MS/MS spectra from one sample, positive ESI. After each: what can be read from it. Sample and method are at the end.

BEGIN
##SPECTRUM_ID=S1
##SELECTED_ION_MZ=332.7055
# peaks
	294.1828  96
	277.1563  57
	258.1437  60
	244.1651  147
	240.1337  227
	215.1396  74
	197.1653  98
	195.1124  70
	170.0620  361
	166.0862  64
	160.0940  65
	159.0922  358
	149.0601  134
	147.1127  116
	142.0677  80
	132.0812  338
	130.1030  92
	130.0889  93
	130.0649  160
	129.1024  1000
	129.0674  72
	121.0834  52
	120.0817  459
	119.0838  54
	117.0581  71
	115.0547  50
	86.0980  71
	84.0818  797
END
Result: By mass alone: 132.0812 C9H10N+, 130.0649 C9H8N+, 120.0817 C8H10N+, 84.0818 C5H10N+. Possible markers: 130.0649 (indole methylene), 120.0817 (phenylalanine immonium), 84.0818 (lysine or pipecolate immonium). It comes off at 1.3 min.

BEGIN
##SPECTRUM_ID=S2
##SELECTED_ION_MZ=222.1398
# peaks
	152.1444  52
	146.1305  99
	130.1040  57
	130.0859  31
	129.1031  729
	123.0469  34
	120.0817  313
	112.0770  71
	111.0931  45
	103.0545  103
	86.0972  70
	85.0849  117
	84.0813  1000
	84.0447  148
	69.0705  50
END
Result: By mass alone: 129.1031 C6H13N2O+. It comes off at 1.3 min.

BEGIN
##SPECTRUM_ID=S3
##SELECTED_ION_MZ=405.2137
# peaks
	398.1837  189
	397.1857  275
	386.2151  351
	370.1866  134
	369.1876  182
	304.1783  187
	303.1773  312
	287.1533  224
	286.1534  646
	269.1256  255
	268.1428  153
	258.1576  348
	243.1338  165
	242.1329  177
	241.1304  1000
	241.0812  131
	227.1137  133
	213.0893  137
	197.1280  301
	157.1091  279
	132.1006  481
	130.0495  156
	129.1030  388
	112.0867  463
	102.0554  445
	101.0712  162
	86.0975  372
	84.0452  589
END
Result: By mass alone: 130.0495 C5H8NO3+, 129.1030 C6H13N2O+, 112.0867 C5H10N3+, 102.0554 C4H8NO2+, 101.0712 C4H9N2O+, 86.0975 C5H12N+, 84.0452 C4H6NO+. Possible markers: 86.0975 (leucine or isoleucine immonium), 84.0452 (glutamate or glutamine fragment). It comes off at 1.3 min.

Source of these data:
Source given for the study: food metagenome
MS platform: maXis
Material: Cheese_goat_semi_hard_or_soft
Setting: solid material, frozen
Extract: ethanol-water (19:1)
Method: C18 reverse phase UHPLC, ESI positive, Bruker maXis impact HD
Dataset: GFOP - Food - Beverage - Data set 1
Tags: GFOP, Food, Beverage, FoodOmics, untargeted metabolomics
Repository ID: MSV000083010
